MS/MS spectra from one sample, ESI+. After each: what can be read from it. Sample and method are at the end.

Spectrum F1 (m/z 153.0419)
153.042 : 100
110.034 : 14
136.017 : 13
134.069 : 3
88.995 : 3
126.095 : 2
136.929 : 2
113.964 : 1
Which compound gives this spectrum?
Tentatively Oxypurinol, O=c1nc2[nH][nH]cc-2c(=O)[nH]1 (C5H4N4O2, [M+H]+). Retention 30 s.

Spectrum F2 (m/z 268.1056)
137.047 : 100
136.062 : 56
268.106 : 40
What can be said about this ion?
Likely Adenosine, Nc1ncnc2c1ncn2C1OC(CO)C(O)C1O (C10H13N5O4, [M+H]+). Class: Purine nucleosides. Estimated probability 0.79. Retention 52 s.
Chance of each structure for C10H13N5O4 [M+H]+: Adenosine, Nc1ncnc2c1ncn2C1OC(CO)C(O)C1O 79% | none of these 21%
Fragment ions: 136.062 C5H6N5+ protonated adenine | 137.047 C5H5N4O+ | 268.106 C10H14N5O4+ (precursor)

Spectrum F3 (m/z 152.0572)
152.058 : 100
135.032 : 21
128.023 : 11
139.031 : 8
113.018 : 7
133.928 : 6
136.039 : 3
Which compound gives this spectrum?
Tentative composition C5H6N5O+. Retention 45 s.

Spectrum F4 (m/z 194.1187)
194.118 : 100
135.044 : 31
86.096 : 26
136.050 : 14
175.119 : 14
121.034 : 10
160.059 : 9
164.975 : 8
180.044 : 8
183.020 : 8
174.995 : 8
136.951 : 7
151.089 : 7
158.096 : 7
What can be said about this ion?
The ion is C11H16NO2+. A better scan would help confirm this. Retention 88 s.

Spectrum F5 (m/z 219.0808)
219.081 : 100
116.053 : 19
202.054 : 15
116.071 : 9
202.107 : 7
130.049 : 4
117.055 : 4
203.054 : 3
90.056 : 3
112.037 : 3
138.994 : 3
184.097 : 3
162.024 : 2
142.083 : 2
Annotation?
Tentative composition C8H15N2O3S+. Estimated probability 0.53. Retention 86 s.
Fragment ions: 90.056 C3H8NO2+ | 116.053 C5H10NS+ | 116.071 C5H10NO2+ | 202.054 C8H12NO3S+ loss of NH3 | 219.081 C8H15N2O3S+ (precursor)

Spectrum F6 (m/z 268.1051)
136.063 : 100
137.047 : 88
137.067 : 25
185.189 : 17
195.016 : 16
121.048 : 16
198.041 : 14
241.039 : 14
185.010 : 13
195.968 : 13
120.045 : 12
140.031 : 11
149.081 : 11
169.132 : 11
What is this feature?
Precursor loses C5H8O4 to 136.063. Retention 86 s.

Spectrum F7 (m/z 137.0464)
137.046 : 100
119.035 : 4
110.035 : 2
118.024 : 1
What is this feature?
Tentatively Allopurinol, Oc1ncnc2n[nH]cc12 or a related isomer (C5H4N4O, [M+H]+). Estimated probability 0.52. Retention 38 s.
Chance of each structure for C5H4N4O [M+H]+: Allopurinol, Oc1ncnc2n[nH]cc12 47% | Hypoxanthine, Oc1ncnc2nc[nH]c12 10% | 9-hydroxypurine, On1cnc2cncnc21 6% | none of these 37%
Fragment ions: 110.035 C4H4N3O+ loss of HCN | 119.035 C5H3N4+ loss of H2O | 137.046 C5H5N4O+ (precursor)

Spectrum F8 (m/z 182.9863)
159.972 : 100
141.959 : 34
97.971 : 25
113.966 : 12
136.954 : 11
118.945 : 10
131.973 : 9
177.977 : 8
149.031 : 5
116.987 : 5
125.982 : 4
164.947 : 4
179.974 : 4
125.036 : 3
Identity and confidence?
Reads as inorganic or metal-containing ion. Estimated probability 0.80. Retention 61 s.

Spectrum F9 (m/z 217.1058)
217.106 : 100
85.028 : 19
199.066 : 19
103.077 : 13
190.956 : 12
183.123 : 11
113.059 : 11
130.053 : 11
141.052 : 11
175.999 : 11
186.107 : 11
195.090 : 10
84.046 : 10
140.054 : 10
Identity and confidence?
Tentative composition C13H14NO2+. The selected precursor is its M+1 isotope peak. Retention 90 s.

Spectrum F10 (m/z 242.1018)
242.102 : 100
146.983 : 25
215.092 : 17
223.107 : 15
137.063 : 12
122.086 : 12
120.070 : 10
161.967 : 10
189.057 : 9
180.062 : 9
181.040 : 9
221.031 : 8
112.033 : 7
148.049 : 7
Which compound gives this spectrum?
Tentative composition C9H17NNaO5+. This ion alone may not settle the call. Retention 88 s.

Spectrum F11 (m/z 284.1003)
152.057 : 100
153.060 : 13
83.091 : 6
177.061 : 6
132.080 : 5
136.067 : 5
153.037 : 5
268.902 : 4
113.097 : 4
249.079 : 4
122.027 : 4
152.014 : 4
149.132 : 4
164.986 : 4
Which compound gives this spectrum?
C10H14N5O5+; most likely C10H13N5O5 as [M+H]+. No structure assigned. A better scan would help confirm this. Estimated probability 0.77. Retention 29 s.
Fragment ions: 113.097 C7H13O+ | 152.057 C5H6N5O+

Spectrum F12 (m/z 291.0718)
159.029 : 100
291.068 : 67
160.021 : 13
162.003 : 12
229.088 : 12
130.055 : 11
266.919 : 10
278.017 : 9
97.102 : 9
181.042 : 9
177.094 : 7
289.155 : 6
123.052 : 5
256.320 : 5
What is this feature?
Precursor loses C5H8O4 to 159.029. Retention 56 s.

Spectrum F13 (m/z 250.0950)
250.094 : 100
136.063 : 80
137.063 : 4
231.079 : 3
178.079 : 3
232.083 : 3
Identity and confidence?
Tentative composition C10H12N5O3+. This ion alone may not settle the call. Estimated probability 0.75. Retention 87 s.
Fragment ions: 136.063 C5H6N5+ | 250.094 C10H12N5O3+ (precursor)

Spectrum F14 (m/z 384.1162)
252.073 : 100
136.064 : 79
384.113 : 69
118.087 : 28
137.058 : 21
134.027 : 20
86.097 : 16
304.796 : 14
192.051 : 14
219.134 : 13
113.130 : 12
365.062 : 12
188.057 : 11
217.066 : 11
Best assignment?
Precursor loses C5H8O4 to 252.073. Low-mass fragments fit 118.087 C5H12NO2+, 86.097 C5H12N+. Often a marker: 86.097 (leucine or isoleucine immonium); isomers are possible. Retention 36 s.

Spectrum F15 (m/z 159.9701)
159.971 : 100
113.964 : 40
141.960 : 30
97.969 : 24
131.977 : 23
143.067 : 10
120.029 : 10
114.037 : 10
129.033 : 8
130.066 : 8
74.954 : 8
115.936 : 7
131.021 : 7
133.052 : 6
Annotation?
Reads as inorganic or metal-containing ion. Estimated probability 0.80. Retention 54 s.

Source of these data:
Organism or sample type: Mus musculus
MS platform: maXis
Preparation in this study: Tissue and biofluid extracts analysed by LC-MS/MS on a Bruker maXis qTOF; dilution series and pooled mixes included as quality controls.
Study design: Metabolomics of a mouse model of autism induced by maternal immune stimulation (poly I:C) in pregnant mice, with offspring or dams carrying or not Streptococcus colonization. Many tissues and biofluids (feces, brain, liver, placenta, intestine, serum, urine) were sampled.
Material: brain
Treatment: poly I:C, no Streptococcus
Project: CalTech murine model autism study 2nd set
